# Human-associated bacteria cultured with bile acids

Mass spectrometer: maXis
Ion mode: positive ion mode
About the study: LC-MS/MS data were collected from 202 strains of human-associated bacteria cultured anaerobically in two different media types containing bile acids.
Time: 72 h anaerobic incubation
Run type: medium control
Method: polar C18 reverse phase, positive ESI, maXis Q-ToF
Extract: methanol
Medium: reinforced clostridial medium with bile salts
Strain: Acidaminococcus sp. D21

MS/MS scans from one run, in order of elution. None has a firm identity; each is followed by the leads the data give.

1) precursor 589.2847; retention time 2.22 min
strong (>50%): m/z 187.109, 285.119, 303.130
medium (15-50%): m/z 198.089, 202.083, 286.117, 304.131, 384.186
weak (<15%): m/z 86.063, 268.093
Unassigned.

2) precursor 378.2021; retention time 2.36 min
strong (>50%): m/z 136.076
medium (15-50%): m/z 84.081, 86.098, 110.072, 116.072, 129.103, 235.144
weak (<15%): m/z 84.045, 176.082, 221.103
Tentatively Tyr-Val-Pro, CC(C)C(NC(=O)C(N)Cc1ccc(O)cc1)C(=O)N1CCCC1C(=O)O or a related isomer (C19H27N3O5, [M+H]+). Class: Carboxylic acids and derivatives. Confidence 0.51.
Assigned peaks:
- 235.144 C13H19N2O2+
- 136.076 C8H10NO+
- 129.103 C6H13N2O+
- 116.072 C5H10NO2+
- 110.072 C5H8N3+
- 86.098 C5H12N+
- 84.081 C5H10N+
- 84.045 C4H6NO+
Possible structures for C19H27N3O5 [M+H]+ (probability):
- 51% Tyr-Val-Pro, CC(C)C(NC(=O)C(N)Cc1ccc(O)cc1)C(=O)N1CCCC1C(=O)O
- 12% Val-Tyr-Pro, CC(C)C(N)C(=O)NC(Cc1ccc(O)cc1)C(=O)N1CCCC1C(=O)O
- 37% other

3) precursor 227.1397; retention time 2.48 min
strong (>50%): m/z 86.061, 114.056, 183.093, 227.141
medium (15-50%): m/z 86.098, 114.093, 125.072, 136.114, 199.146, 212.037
The ion is C11H19N2O3+. Class: Carboxylic acids and derivatives. Confidence 1.00.
Assigned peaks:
- 227.141 C11H19N2O3+ (precursor)
- 199.146 C10H19N2O2+
- 125.072 C6H9N2O+
- 114.093 C6H12NO+
- 114.056 C5H8NO2+
- 86.098 C5H12N+
- 86.061 C4H8NO+

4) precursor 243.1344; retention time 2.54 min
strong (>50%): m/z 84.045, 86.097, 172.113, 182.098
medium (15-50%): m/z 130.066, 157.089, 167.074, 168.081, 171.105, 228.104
The ion is C11H19N2O4+. A better scan would help confirm this. Much of the strong signal is not assigned to this ion.

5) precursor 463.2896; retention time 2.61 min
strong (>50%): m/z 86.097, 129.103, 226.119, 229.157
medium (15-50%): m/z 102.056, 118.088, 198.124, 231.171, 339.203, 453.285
Small ions: 102.056 C4H8NO2+, 86.097 C5H12N+. Often a marker: 86.097 (leucine or isoleucine immonium); isomers are possible.

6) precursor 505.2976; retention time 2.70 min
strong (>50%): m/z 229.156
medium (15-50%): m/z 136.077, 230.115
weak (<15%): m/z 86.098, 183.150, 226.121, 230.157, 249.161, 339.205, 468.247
Small ions: 136.077 C8H10NO+, 86.098 C5H12N+. Often a marker: 136.077 (tyrosine immonium); isomers are possible.

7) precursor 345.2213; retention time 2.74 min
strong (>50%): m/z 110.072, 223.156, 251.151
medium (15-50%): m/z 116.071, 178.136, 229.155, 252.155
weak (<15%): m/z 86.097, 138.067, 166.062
Likely magnesium adduct ion: MgC13H34N2O5Na+. Confidence 0.51.

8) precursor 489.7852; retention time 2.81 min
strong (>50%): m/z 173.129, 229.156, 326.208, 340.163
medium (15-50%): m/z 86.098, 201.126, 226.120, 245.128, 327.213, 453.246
Not annotated.

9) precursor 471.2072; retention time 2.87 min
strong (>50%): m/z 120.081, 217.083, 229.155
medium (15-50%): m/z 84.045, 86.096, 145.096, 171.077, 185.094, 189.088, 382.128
Small ions: 171.077 C7H11N2O3+, 120.081 C8H10N+, 86.096 C5H12N+, 84.045 C4H6NO+. Often a marker: 120.081 (phenylalanine immonium), 86.096 (leucine or isoleucine immonium), 84.045 (glutamate or glutamine fragment); isomers are possible.

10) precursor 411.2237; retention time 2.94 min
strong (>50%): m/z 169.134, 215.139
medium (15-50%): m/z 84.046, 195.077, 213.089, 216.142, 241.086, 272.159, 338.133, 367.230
Ion formula probably C19H31N4O6+. A better scan would help confirm this.

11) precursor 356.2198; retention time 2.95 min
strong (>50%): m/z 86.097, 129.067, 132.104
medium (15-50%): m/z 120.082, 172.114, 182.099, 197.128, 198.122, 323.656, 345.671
Ion formula probably C17H30N3O5+. A better scan would help confirm this.

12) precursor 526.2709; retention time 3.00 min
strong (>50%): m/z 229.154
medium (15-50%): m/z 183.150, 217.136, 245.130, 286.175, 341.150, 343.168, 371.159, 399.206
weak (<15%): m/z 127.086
Unknown.

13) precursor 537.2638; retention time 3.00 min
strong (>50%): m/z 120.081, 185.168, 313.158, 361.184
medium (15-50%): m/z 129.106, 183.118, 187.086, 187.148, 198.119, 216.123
Small ions: 120.081 C8H10N+. Often a marker: 120.081 (phenylalanine immonium); isomers are possible.

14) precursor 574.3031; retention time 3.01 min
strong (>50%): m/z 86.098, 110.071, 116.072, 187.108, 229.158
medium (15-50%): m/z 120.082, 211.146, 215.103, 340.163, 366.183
Small ions: 116.072 C5H10NO2+, 110.071 C5H8N3+. Often a marker: 110.071 (histidine immonium); isomers are possible.

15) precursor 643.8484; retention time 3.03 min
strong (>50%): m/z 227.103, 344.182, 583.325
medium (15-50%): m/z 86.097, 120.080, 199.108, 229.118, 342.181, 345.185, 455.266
Small ions: 120.080 C8H10N+, 86.097 C5H12N+. Often a marker: 120.080 (phenylalanine immonium), 86.097 (leucine or isoleucine immonium); isomers are possible.

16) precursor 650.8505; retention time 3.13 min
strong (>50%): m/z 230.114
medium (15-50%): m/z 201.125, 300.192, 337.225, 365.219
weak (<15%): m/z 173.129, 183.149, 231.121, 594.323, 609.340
Not annotated.

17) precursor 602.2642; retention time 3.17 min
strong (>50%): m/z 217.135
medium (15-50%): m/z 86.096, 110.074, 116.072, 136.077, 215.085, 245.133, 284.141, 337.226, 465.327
Likely formula C29H39N5O7S ([M+H]+, ion C29H40N5O7S+). A better scan would help confirm this. Confidence 0.91.
Assigned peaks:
- 337.226 C17H29N4O3+
- 217.135 C13H17N2O+
- 136.077 C8H10NO+
- 116.072 C5H10NO2+
- 86.096 C5H12N+
Possible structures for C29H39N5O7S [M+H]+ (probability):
- 20% CSCCC(NC(=O)C1CCC(=O)N1)C(=O)N1CCCC1C(=O)NC(Cc1ccccc1)C(=O)N1CCCC1C(=O)O (in silico)
- 80% other

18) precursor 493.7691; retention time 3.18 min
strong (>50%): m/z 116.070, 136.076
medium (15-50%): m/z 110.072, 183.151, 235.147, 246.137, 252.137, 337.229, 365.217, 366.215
Unassigned.

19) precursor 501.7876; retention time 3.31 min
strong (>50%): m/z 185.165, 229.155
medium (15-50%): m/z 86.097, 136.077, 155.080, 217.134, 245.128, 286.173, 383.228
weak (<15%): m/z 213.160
Small ions: 136.077 C8H10NO+, 86.097 C5H12N+. Often a marker: 136.077 (tyrosine immonium), 86.097 (leucine or isoleucine immonium); isomers are possible.

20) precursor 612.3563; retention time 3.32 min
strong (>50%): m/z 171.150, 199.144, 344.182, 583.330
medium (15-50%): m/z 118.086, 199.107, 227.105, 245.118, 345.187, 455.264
Small ions: 118.086 C5H12NO2+.

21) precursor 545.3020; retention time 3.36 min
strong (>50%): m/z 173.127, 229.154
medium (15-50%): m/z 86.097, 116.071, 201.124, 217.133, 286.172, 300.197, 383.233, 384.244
Small ions: 116.071 C5H10NO2+, 86.097 C5H12N+. Often a marker: 86.097 (leucine or isoleucine immonium); isomers are possible.

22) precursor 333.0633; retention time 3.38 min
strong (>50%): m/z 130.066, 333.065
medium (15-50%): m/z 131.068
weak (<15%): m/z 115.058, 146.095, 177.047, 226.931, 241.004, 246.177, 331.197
Tentatively Sulfadimethoxine, COc1cc(NS(=O)(=O)c2ccc(N)cc2)nc(OC)n1 (C12H14N4O4S, [M+Na]+). Class: Benzene and substituted derivatives. This ion alone may not settle the call. Confidence 0.51.
Assigned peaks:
- 333.065 C12H14N4NaO4S+ (precursor)
- 177.047 C7H10N2NaS+
- 130.066 C9H8N+
- 115.058 C6H11S+

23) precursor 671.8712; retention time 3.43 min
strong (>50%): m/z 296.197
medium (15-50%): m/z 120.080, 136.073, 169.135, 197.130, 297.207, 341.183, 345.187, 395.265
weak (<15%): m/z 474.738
Small ions: 169.135 C9H17N2O+.

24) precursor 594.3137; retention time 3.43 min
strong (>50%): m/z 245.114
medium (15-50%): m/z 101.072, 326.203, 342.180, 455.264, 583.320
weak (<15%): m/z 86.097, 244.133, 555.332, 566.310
Small ions: 101.072 C4H9N2O+, 86.097 C5H12N+.

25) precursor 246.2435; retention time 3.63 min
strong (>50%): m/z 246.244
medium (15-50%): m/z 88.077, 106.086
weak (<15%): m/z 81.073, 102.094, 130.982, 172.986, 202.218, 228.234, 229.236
The ion is C14H32NO2+. A better scan would help confirm this.

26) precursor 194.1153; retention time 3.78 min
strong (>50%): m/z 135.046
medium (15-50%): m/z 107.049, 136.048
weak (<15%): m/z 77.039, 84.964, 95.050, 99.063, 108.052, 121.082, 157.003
Unassigned.

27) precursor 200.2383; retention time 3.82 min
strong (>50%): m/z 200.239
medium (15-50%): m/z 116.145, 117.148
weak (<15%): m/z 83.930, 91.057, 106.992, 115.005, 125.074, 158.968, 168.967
Ion formula probably C13H30N+. A better scan would help confirm this.

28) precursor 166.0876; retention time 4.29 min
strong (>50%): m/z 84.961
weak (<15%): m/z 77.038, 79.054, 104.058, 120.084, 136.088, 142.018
The ion is C9H12NO2+. Much of the strong signal is not assigned to this ion.

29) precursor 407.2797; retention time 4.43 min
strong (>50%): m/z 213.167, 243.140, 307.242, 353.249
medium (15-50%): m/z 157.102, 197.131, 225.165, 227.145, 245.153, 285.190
Tentatively 3-alpha-7-beta-12-keto, CC(CCC(=O)O)C1CCC2C3C(O)CC4CC(O)CCC4(C)C3CC(=O)C12C or a related isomer (C24H38O5, [M+H]+). Much of the strong signal is not assigned to this ion.

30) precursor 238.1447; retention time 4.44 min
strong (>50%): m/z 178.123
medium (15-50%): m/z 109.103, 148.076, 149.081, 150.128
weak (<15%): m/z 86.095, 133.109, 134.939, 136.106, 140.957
Likely formula C13H19NO3 ([M+H]+, ion C13H20NO3+). A better scan would help confirm this. Confidence 0.80.
Assigned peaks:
- 178.123 C11H16NO+
- 150.128 C10H16N+
- 148.076 C9H10NO+
